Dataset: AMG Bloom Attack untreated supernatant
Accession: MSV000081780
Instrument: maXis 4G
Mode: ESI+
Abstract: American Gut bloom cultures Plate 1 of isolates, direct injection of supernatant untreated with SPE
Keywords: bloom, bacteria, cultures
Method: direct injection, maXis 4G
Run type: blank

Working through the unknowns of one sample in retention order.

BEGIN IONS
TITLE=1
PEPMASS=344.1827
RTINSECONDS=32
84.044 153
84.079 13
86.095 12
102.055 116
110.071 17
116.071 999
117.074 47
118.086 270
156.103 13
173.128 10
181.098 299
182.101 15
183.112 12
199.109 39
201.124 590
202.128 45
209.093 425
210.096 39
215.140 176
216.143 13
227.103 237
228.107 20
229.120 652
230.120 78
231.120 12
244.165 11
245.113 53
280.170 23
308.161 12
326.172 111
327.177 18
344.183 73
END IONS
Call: [M+H]+ of C15H25N3O6; probably Glu-Val-Pro, CC(C)C(NC(=O)C(N)CCC(=O)O)C(=O)N1CCCC1C(=O)O or a near isomer. Class: Carboxylic acids and derivatives.
Possible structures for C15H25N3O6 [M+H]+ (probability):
  Glu-Val-Pro, CC(C)C(NC(=O)C(N)CCC(=O)O)C(=O)N1CCCC1C(=O)O, p=72%
  other, p=28%
Annotated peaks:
  344.183 = C15H26N3O6+ (precursor)
  326.172 = C15H24N3O5+ loss of H2O
  245.113 = C10H17N2O5+ loss of C5H9NO
  229.120 = C10H17N2O4+
  227.103 = C10H15N2O4+
  215.140 = C10H19N2O3+
  209.093 = C10H13N2O3+
  201.124 = C9H17N2O3+
  181.098 = C9H13N2O2+
  118.086 = C5H12NO2+
  116.071 = C5H10NO2+
  102.055 = C4H8NO2+
  84.044 = C4H6NO+

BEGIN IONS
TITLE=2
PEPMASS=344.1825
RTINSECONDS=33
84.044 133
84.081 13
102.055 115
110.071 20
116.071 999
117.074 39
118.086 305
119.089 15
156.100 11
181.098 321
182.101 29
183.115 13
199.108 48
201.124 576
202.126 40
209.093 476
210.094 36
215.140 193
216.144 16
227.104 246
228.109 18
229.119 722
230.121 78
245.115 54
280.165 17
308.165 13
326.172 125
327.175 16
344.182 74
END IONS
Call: [M+H]+ of C15H25N3O6; probably Glu-Val-Pro, CC(C)C(NC(=O)C(N)CCC(=O)O)C(=O)N1CCCC1C(=O)O or a near isomer. Class: Carboxylic acids and derivatives.
Possible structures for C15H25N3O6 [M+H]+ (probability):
  Glu-Val-Pro, CC(C)C(NC(=O)C(N)CCC(=O)O)C(=O)N1CCCC1C(=O)O, p=72%
  other, p=28%
Annotated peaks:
  344.182 = C15H26N3O6+ (precursor)
  326.172 = C15H24N3O5+ loss of H2O
  245.115 = C10H17N2O5+ loss of C5H9NO
  229.119 = C10H17N2O4+
  227.104 = C10H15N2O4+
  215.140 = C10H19N2O3+
  209.093 = C10H13N2O3+
  201.124 = C9H17N2O3+
  199.108 = C9H15N2O3+
  181.098 = C9H13N2O2+
  118.086 = C5H12NO2+
  116.071 = C5H10NO2+
  102.055 = C4H8NO2+
  84.044 = C4H6NO+

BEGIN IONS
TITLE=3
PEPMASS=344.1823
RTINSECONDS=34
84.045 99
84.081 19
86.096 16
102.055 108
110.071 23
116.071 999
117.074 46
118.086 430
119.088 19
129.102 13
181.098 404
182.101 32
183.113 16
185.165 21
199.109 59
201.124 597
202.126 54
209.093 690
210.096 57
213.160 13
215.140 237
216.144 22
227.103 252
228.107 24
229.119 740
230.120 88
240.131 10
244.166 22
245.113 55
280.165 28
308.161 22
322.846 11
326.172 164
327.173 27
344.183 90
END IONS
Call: [M+H]+ of C15H25N3O6; probably Glu-Val-Pro, CC(C)C(NC(=O)C(N)CCC(=O)O)C(=O)N1CCCC1C(=O)O or a near isomer. Class: Carboxylic acids and derivatives.
Possible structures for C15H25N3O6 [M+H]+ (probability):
  Glu-Val-Pro, CC(C)C(NC(=O)C(N)CCC(=O)O)C(=O)N1CCCC1C(=O)O, p=72%
  other, p=28%
Annotated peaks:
  344.183 = C15H26N3O6+ (precursor)
  326.172 = C15H24N3O5+ loss of H2O
  245.113 = C10H17N2O5+ loss of C5H9NO
  229.119 = C10H17N2O4+
  227.103 = C10H15N2O4+
  215.140 = C10H19N2O3+
  209.093 = C10H13N2O3+
  201.124 = C9H17N2O3+
  199.109 = C9H15N2O3+
  181.098 = C9H13N2O2+
  118.086 = C5H12NO2+
  116.071 = C5H10NO2+
  102.055 = C4H8NO2+
  84.045 = C4H6NO+

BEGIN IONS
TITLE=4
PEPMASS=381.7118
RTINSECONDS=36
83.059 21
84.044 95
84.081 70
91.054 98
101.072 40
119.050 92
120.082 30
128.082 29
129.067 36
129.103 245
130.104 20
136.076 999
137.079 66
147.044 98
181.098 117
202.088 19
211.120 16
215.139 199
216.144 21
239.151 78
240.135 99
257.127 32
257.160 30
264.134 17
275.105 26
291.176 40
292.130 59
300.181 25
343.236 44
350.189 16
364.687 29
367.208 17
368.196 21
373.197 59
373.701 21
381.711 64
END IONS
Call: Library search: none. No formula scored well. Fragments with one fitting formula: 129.103 C6H13N2O+, 91.054 C7H7+, 84.081 C5H10N+, 84.044 C4H6NO+.

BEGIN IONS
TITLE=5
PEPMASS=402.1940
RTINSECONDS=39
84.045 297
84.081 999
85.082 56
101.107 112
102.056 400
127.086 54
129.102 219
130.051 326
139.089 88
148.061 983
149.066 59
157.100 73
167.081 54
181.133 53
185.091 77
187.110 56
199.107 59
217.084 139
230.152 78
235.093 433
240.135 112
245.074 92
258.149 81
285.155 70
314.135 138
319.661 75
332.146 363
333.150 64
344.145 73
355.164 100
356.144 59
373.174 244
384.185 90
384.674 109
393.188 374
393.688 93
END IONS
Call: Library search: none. No formula scored well. Fragments with one fitting formula: 130.051 C5H8NO3+, 102.056 C4H8NO2+, 101.107 C5H13N2+, 84.081 C5H10N+, 84.045 C4H6NO+.

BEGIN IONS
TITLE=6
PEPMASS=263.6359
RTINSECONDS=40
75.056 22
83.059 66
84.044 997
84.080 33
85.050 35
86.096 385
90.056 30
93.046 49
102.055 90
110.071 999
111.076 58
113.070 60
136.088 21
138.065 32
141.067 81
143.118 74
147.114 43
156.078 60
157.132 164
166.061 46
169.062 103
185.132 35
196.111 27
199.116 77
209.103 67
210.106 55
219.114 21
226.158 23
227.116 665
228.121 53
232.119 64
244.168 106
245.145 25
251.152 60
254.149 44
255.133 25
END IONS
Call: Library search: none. No formula scored well.

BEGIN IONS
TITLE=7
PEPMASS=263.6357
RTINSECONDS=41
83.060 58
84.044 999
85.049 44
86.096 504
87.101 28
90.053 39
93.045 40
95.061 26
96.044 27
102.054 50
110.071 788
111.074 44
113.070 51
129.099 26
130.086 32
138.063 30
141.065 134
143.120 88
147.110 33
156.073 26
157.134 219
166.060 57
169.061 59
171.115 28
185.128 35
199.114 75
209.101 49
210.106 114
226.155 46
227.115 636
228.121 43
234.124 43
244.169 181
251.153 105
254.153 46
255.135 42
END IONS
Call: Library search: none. No formula scored well.

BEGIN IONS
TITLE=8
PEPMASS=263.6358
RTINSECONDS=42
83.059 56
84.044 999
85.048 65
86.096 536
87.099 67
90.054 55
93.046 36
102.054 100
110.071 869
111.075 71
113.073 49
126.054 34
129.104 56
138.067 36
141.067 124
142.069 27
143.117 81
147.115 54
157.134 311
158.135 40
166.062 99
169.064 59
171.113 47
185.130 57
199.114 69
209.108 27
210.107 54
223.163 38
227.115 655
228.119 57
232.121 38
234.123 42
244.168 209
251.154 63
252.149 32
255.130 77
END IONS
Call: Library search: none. No formula scored well.

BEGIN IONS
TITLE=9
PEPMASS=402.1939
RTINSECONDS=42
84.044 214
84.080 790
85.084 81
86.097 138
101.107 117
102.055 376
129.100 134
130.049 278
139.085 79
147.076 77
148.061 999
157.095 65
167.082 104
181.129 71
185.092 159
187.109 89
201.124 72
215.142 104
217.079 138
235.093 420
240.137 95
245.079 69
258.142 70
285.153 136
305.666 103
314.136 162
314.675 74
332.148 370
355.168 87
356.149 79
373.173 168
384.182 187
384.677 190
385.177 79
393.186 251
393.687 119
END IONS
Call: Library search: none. No formula scored well. Precursor loses H2O to 384.182. Fragments with one fitting formula: 147.076 C5H11N2O3+, 130.049 C5H8NO3+, 102.055 C4H8NO2+, 101.107 C5H13N2+, 86.097 C5H12N+, 84.080 C5H10N+, 84.044 C4H6NO+.

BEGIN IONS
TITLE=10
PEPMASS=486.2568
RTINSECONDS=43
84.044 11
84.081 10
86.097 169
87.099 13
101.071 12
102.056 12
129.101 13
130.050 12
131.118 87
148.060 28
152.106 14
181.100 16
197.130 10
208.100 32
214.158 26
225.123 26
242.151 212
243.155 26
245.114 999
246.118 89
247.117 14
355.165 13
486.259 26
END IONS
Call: Best ion formula, uncertain: C21H36N5O8+.
Annotated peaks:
  486.259 = C21H36N5O8+ (precursor)
  245.114 = C10H17N2O5+
  131.118 = C6H15N2O+
  86.097 = C5H12N+

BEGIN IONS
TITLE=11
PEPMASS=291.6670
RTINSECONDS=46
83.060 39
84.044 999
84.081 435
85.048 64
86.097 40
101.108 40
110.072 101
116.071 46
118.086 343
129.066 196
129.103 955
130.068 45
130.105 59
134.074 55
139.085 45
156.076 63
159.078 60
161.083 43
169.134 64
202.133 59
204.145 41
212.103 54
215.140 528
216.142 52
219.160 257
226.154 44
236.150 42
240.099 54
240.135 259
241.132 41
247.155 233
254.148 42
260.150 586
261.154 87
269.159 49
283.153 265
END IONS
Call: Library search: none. No formula scored well. Fragments with one fitting formula: 84.081 C5H10N+, 84.044 C4H6NO+.

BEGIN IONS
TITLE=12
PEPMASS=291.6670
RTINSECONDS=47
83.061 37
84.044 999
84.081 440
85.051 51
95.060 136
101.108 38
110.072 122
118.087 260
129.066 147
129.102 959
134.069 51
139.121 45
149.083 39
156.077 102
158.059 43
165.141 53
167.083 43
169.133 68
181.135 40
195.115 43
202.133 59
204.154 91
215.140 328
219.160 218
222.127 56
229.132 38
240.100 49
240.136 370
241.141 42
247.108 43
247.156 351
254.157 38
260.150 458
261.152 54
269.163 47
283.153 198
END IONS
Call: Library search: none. No formula scored well. Fragments with one fitting formula: 84.081 C5H10N+, 84.044 C4H6NO+.

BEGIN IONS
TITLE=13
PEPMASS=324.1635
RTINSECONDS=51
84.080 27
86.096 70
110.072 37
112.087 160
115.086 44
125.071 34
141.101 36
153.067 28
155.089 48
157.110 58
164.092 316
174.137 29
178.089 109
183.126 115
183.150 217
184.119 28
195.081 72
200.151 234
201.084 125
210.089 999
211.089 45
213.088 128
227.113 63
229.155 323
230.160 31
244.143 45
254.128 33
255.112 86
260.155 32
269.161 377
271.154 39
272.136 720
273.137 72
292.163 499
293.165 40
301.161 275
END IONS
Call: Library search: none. No formula scored well. Fragments with one fitting formula: 112.087 C5H10N3+, 86.096 C5H12N+.

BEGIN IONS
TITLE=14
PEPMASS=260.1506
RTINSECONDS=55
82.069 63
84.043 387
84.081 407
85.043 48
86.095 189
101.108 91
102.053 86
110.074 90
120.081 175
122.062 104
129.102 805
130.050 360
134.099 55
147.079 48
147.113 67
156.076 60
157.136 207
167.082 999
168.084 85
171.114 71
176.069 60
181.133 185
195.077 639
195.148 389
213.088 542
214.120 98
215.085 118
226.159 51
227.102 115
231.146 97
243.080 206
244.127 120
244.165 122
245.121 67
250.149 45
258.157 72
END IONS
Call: Best ion formula, uncertain: C12H22NO5+. The call may need more than this one scan. Some main peaks are unassigned, so the spectrum may be mixed.

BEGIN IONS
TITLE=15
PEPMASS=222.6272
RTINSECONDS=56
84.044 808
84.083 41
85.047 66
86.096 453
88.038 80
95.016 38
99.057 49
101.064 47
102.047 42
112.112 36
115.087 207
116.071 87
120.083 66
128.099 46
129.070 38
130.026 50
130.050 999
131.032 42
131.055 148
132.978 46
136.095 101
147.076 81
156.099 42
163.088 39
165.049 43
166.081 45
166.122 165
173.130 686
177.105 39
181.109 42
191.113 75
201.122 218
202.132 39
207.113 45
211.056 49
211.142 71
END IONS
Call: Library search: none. No formula scored well.

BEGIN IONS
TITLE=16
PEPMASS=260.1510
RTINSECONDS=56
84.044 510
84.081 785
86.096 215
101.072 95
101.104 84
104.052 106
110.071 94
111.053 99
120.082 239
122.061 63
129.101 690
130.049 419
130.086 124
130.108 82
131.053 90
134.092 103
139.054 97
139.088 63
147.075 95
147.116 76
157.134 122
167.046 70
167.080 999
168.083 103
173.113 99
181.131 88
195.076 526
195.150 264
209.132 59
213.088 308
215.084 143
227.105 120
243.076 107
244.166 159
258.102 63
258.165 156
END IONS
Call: Best ion formula, uncertain: C13H18N5O+. The call may need more than this one scan.
Possible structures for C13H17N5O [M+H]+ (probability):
  1,N6-Hydroxy-epoxyoctenal-adenine, CCCCCC(O)c1cnc2c3[nH]cnc3ncn12, p=50%
  other, p=50%
Annotated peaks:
  227.105 = C13H13N3O+•
  167.080 = C6H9N5O+•
  110.071 = C5H8N3+
  101.072 = C4H9N2O+
  86.096 = C5H12N+
  84.081 = C5H10N+
  84.044 = C4H6NO+
